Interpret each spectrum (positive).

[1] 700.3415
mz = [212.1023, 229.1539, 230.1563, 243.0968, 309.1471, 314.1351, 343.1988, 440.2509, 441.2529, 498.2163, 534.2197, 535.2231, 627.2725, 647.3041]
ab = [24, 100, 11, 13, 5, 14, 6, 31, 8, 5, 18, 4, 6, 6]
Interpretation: Candidate ion formulas, none certain: C34H51N3NaO11+ 0.24. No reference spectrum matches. RT 326 s.

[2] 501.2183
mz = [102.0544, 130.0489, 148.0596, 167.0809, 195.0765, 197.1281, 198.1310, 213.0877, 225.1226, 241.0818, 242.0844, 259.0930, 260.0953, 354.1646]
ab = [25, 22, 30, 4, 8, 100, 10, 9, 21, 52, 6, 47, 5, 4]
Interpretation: Ion C21H33N4O10+, likely [M+H]+ of C21H32N4O10; structure open. Class: Polypeptides. Estimated probability 0.89. RT 324 s.
Peak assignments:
- 102.0544 = C4H8NO2+
- 130.0489 = C5H8NO3+
- 148.0596 = C5H10NO4+
- 197.1281 = C10H17N2O2+
- 225.1226 = C11H17N2O3+
- 259.0930 = C13H13N3O3+•
Possible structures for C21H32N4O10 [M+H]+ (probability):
- CC(C)CC(NC(=O)C1CCC(=O)N1)C(=O)NC(CCC(=O)O)C(=O)NC(CCC(=O)O)C(=O)O (in silico) (0.08)
- CCC(C)C(NC(=O)C1CCC(=O)N1)C(=O)NC(CCC(=O)O)C(=O)NC(CCC(=O)O)C(=O)O (in silico) (0.07)
- not listed (0.85)

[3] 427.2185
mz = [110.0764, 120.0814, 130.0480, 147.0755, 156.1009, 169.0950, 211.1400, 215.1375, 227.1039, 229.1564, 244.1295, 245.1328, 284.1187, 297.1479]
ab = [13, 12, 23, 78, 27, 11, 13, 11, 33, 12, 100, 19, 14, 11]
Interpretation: Fragments with one fitting formula: 156.1009 C8H14NO2+, 147.0755 C5H11N2O3+. No formula scored well. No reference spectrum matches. RT 339 s.

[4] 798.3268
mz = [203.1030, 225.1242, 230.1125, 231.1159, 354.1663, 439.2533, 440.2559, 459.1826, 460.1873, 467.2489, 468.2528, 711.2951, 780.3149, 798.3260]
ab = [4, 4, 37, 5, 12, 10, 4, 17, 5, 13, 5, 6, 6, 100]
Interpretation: Ion C35H49N7NaO13+, likely [M+Na]+ of C35H49N7O13; structure open. Another ion of the same compound would help confirm this. Estimated probability 0.84. RT 345 s.
Peak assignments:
- 225.1242 = C14H18NaO+
- 230.1125 = C9H16N3O4+
- 780.3149 = C35H47N7NaO12+
- 798.3260 = C35H49N7NaO13+ (precursor)

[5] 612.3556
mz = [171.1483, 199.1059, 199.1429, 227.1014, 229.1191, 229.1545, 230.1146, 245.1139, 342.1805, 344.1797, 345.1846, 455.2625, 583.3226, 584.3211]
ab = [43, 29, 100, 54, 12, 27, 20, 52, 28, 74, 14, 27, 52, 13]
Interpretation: Precursor loses C2H4 to 584.3211. Fragments with one fitting formula: 171.1483 C9H19N2O+. No formula scored well. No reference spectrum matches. RT 311 s.

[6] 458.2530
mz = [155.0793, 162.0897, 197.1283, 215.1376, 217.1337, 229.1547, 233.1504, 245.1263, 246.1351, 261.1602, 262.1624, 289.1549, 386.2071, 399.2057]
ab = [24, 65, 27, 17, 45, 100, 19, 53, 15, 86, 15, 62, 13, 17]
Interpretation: No formula scored well. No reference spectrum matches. RT 332 s.

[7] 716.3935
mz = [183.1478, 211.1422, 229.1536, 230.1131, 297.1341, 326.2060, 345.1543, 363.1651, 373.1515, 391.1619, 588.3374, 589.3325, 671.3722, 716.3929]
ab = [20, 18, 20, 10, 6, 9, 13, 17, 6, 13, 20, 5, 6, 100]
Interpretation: Ion C33H55N7NaO9+, likely [M+Na]+ of C33H55N7O9; structure open. Another ion of the same compound would help confirm this. Estimated probability 0.71. RT 347 s.
Peak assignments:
- 183.1478 = C10H19N2O+
- 211.1422 = C11H19N2O2+
- 229.1536 = C11H21N2O3+
- 588.3374 = C30H46N5O7+
- 671.3722 = C32H52N6NaO8+
- 716.3929 = C33H55N7NaO9+ (precursor)

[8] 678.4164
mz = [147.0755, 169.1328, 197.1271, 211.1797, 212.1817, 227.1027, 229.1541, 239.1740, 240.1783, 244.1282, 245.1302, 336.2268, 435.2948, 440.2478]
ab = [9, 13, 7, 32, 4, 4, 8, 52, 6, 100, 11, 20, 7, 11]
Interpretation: Best ion formula, uncertain: C33H56N7O8+. Estimated probability 0.56. RT 316 s.
Peak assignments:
- 147.0755 = C5H11N2O3+
- 169.1328 = C9H17N2O+
- 197.1271 = C10H17N2O2+
- 211.1797 = C12H23N2O+
- 227.1027 = C11H11N6+
- 229.1541 = C11H21N2O3+
- 239.1740 = C13H23N2O2+
- 336.2268 = C18H30N3O3+
- 440.2478 = C20H34N5O6+

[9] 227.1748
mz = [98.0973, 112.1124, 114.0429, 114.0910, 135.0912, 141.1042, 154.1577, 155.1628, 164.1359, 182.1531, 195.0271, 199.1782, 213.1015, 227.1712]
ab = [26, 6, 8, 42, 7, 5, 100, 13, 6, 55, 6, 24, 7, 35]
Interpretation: Best ion formula, uncertain: C12H23N2O2+. This scan alone may not settle the call. Estimated probability 0.83. RT 349 s.
Peak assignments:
- 112.1124 = C7H14N+
- 114.0910 = C6H12NO+
- 154.1577 = C10H20N+
- 182.1531 = C11H20NO+
Possible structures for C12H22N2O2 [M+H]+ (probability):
- Cyclo(L-leucyl-leucyl), CC(C)CC1NC(=O)C(CC(C)C)NC1=O (0.13)
- cyclo(L-isoleucyl-isoleucyl), CCC(C)C1NC(=O)C(C(C)CC)NC1=O (0.04)
- 1,8-diazacyclotetradeca-7,14-diene-7,14-diol, OC1=NCCCCCC(O)=NCCCCC1 (0.04)
- not listed (0.79)

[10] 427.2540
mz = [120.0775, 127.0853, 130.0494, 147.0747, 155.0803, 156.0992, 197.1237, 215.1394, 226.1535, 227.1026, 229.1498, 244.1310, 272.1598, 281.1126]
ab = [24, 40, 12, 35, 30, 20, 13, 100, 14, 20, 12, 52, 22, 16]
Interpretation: Best ion formula, uncertain: C20H35N4O6+. This spectrum alone may not be enough to confirm it. Estimated probability 0.56. RT 333 s.
Peak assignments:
- 127.0853 = C6H11N2O+
- 130.0494 = C5H8NO3+
- 147.0747 = C5H11N2O3+
- 155.0803 = C7H11N2O2+
- 197.1237 = C5H17N4O4+
- 226.1535 = C11H20N3O2+
- 272.1598 = C12H22N3O4+
- 281.1126 = C13H17N2O5+

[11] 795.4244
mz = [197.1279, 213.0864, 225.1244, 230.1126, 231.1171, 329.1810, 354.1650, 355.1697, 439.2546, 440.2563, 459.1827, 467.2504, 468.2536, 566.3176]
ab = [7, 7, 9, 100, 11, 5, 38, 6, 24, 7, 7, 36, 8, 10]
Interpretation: Ion C36H59N8O12+, likely [M+H]+ of C36H58N8O12; structure open. Estimated probability 0.79. RT 348 s.
Peak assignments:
- 197.1279 = C10H17N2O2+
Possible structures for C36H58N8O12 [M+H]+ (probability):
- CCC(C)C(NC(=O)C(CCC(=O)O)NC(=O)C(CC(C)C)NC(=O)C1CCC(=O)N1)C(=O)NC(C(=O)N1CCCC1C(=O)NC(CC(N)=O)C(=O)O)C(C)C (in silico) (0.08)
- CCC(C)C(NC(=O)C1CCC(=O)N1)C(=O)NC(CCC(=O)O)C(=O)NC(C(=O)NC(C(=O)N1CCCC1C(=O)NC(CC(N)=O)C(=O)O)C(C)C)C(C)CC (in silico) (0.03)
- not listed (0.89)

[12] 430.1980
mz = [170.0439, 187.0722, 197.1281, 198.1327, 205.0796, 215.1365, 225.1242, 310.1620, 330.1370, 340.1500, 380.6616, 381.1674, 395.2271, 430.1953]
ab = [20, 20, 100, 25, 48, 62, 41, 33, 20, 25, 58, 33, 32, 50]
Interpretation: No formula scored well. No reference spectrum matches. RT 329 s.

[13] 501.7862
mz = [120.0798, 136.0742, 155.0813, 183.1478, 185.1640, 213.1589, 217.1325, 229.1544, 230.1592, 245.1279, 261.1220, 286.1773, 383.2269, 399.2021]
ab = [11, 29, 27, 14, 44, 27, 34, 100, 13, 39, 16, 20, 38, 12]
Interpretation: Fragments with one fitting formula: 120.0798 C8H10N+. No formula scored well. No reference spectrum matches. RT 315 s.

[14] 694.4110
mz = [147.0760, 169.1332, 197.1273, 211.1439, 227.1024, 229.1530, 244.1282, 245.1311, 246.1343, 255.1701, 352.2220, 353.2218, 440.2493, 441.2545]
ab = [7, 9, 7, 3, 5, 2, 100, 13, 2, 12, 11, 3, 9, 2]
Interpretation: Ion C33H56N7O9+, likely [M+H]+ of C33H55N7O9; structure open. Estimated probability 0.76. RT 345 s.
Peak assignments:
- 147.0760 = C5H11N2O3+
- 169.1332 = C9H17N2O+
- 197.1273 = C10H17N2O2+
- 255.1701 = C13H23N2O3+

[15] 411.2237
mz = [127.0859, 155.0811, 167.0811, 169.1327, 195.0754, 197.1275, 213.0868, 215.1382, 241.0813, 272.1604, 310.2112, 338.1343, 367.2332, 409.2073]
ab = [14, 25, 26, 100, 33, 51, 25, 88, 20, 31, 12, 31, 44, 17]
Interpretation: Precursor loses CO2 to 367.2332. Fragments with one fitting formula: 169.1327 C9H17N2O+, 155.0811 C7H11N2O2+, 127.0859 C6H11N2O+. Candidate ion formulas, none certain: C19H31N4O6+ 0.09. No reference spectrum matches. RT 328 s.

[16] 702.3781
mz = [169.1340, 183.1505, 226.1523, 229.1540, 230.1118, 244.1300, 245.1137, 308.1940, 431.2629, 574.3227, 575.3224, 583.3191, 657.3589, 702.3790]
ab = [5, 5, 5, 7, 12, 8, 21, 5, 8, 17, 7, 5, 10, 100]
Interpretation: Ion C32H53N7NaO9+, likely [M+Na]+ of C32H53N7O9; structure open. Another ion of the same compound would help confirm this. Estimated probability 0.76. RT 342 s.

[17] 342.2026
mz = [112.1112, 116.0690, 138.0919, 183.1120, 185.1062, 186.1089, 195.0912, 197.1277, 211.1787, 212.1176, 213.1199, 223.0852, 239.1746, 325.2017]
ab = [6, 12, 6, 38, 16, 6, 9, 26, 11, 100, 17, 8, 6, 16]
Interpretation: Ion C16H28N3O5+, likely [M+H]+ of C16H27N3O5; structure open. Estimated probability 0.81. RT 313 s.
Peak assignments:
- 112.1112 = C7H14N+
- 116.0690 = C5H10NO2+
- 183.1120 = C9H15N2O2+
- 185.1062 = C12H13N2+
- 195.0912 = C13H11N2+
- 197.1277 = C10H17N2O2+
- 211.1787 = C12H23N2O+
- 212.1176 = C13H14N3+
- 239.1746 = C13H23N2O2+

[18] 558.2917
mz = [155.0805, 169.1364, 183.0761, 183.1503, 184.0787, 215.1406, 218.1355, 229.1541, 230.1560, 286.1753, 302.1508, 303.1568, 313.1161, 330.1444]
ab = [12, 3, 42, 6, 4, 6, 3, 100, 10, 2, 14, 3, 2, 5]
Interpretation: Ion C28H40N5O7+, likely [M+H]+ of C28H39N5O7; structure open. Estimated probability 0.76. RT 353 s.
Peak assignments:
- 155.0805 = C7H11N2O2+
- 183.0761 = C8H11N2O3+
- 229.1541 = C11H21N2O3+

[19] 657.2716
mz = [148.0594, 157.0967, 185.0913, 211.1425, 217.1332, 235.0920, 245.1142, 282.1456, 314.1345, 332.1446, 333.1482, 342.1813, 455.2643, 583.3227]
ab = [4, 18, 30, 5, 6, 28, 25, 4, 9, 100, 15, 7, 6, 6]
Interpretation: Ion C27H41N6O13+, likely [M+H]+ of C27H40N6O13; structure open. Estimated probability 0.77. RT 320 s.
Peak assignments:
- 148.0594 = C5H10NO4+
- 157.0967 = C7H13N2O2+
- 185.0913 = C8H13N2O3+
- 211.1425 = C11H19N2O2+
- 217.1332 = C13H17N2O+
- 245.1142 = C11H13N6O+
- 455.2643 = C25H35N4O4+

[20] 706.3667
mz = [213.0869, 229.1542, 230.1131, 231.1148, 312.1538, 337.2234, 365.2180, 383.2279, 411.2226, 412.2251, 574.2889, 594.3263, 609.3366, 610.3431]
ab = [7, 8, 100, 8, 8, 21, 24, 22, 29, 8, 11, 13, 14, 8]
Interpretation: Candidate ion formulas, none certain: C37H53N3NaO9+ 0.10. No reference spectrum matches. RT 354 s.

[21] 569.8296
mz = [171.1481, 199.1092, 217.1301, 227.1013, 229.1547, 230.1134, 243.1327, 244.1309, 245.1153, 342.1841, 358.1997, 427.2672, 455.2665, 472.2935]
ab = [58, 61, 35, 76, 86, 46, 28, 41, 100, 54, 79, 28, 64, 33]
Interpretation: Fragments with one fitting formula: 171.1481 C9H19N2O+. No formula scored well. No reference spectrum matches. RT 310 s.

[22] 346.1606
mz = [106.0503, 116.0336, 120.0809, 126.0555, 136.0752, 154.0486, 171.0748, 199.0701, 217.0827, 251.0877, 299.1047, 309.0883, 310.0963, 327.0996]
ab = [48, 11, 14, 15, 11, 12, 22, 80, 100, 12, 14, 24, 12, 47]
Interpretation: Best ion formula, uncertain: C14H24N3O7+. Estimated probability 0.82. RT 332 s.
Peak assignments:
- 116.0336 = C4H6NO3+
- 120.0809 = C8H10N+
- 136.0752 = C8H10NO+
- 154.0486 = C7H8NO3+
- 171.0748 = C7H11N2O3+
- 199.0701 = C8H11N2O4+
- 217.0827 = C11H11N3O2+•
- 251.0877 = C11H13N3O4+•

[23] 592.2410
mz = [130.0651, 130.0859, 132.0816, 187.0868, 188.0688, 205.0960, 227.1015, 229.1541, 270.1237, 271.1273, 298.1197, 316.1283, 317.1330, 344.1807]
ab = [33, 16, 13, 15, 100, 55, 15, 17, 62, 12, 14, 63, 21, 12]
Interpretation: Best ion formula, uncertain: C30H34N5O8+. Estimated probability 0.57. RT 339 s.
Peak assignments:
- 130.0651 = C9H8N+
- 130.0859 = C6H12NO2+
- 188.0688 = C11H10NO2+
- 205.0960 = C11H13N2O2+
- 227.1015 = C10H15N2O4+
- 229.1541 = C11H21N2O3+
- 270.1237 = C17H18O3+•
- 316.1283 = C16H18N3O4+
- 344.1807 = C15H26N3O6+
Possible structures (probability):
- O=C(O)CCC(NC(=O)C(Cc1c[nH]c2ccccc12)NC(=O)C1CCC(=O)N1)C(=O)NC(Cc1ccccc1)C(=O)O as [M+H]+ (in silico) (0.06)
- NC(CCC(=O)O)C(=O)NC(Cc1c[nH]c2ccccc12)C(=O)NC(CCC(=O)O)C(=O)NC(Cc1ccccc1)C(=O)O as [M+H-H2O]+ (in silico) (0.04)
- not listed (0.90)

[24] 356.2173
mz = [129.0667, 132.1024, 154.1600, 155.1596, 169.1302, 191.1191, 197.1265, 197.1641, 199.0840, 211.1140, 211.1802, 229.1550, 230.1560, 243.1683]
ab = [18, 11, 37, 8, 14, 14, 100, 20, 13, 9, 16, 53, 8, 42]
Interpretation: Ion C17H30N3O5+, likely [M+H]+ of C17H29N3O5; structure open. This scan alone may not settle the call. Estimated probability 0.79. RT 335 s.
Peak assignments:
- 197.1265 = C10H17N2O2+
- 197.1641 = C11H21N2O+
- 211.1802 = C12H23N2O+
- 243.1683 = C12H23N2O3+
Possible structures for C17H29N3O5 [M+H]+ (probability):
- CCC(C)C(NC(=O)C(NC(=O)C1CCC(=O)N1)C(C)CC)C(=O)O (in silico) (0.10)
- not listed (0.90)

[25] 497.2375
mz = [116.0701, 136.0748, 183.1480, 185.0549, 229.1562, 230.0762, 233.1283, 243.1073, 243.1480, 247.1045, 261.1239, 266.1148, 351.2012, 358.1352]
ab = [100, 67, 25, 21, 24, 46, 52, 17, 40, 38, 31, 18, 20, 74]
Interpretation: Fragments with one fitting formula: 136.0748 C8H10NO+, 116.0701 C5H10NO2+. Commonly read as 136.0748 (tyrosine immonium), though other structures fit. No formula scored well. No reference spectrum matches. RT 311 s.

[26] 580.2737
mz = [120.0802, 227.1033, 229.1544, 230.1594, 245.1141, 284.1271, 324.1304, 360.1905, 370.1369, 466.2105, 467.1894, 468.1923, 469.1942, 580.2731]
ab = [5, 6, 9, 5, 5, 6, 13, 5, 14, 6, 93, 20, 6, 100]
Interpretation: Ion C28H39N5NaO7+, likely [M+Na]+ of C28H39N5O7; structure open. Estimated probability 0.83. RT 354 s.
Peak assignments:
- 120.0802 = C8H10N+
- 227.1033 = C13H16NaO2+
- 230.1594 = C9H20N5O2+
- 245.1141 = C13H18NaO3+
- 284.1271 = C17H18NO3+
- 324.1304 = C16H19N3NaO3+
- 580.2731 = C28H39N5NaO7+ (precursor)
Possible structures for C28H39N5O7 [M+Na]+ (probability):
- CCC(C)C(NC(=O)C1CCCN1C(=O)C(Cc1ccccc1)NC(=O)C(C)NC(=O)C1CCC(=O)N1)C(=O)O (in silico) (0.15)
- CC(C)CC(NC(=O)C1CCCN1C(=O)C(Cc1ccccc1)NC(=O)C(C)NC(=O)C1CCC(=O)N1)C(=O)O (in silico) (0.06)
- not listed (0.79)

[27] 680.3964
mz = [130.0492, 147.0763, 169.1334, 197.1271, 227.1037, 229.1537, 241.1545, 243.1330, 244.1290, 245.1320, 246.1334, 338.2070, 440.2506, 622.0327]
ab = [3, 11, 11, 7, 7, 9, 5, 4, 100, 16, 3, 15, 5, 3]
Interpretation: Ion C32H54N7O9+, likely [M+H]+ of C32H53N7O9; structure open. Estimated probability 0.82. RT 344 s.
Peak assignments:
- 147.0763 = C5H11N2O3+
- 169.1334 = C9H17N2O+
- 197.1271 = C10H17N2O2+
- 229.1537 = C11H21N2O3+

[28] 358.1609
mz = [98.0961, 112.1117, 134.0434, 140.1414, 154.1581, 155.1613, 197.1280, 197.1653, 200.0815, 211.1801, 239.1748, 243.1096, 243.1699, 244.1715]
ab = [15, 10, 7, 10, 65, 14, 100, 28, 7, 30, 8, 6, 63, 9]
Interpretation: Ion C15H24N3O7+, likely [M+H]+ of C15H23N3O7; structure open. This scan alone may not settle the call. Estimated probability 0.70. RT 340 s.
Peak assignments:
- 98.0961 = C6H12N+
- 112.1117 = C7H14N+
- 134.0434 = C4H8NO4+
- 154.1581 = C10H20N+
- 197.1280 = C10H17N2O2+
- 211.1801 = C12H23N2O+
- 239.1748 = C13H23N2O2+
- 243.1699 = C12H23N2O3+

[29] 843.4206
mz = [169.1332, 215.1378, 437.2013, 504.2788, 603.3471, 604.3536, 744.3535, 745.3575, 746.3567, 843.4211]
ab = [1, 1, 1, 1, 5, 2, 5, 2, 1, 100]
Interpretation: Ion C38H60N8NaO12+, likely [M+Na]+ of C38H60N8O12; structure open. Another ion of the same compound would help confirm this. Estimated probability 0.86. RT 329 s.
Peak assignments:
- 169.1332 = C9H17N2O+
- 215.1378 = C10H19N2O3+
- 744.3535 = C35H50N7O11+
- 843.4211 = C38H60N8NaO12+ (precursor)

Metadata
Species: Cutibacterium acnes
Instrument: maXis
Medium: BHI broth, anaerobic
Material: culture supernatant
Strain: KPA171202
Extract: methanol-water (4:1)
Time: day 9
Treatment: monoculture
Study: C.acnes and S.aureus BHI coculture
Keywords: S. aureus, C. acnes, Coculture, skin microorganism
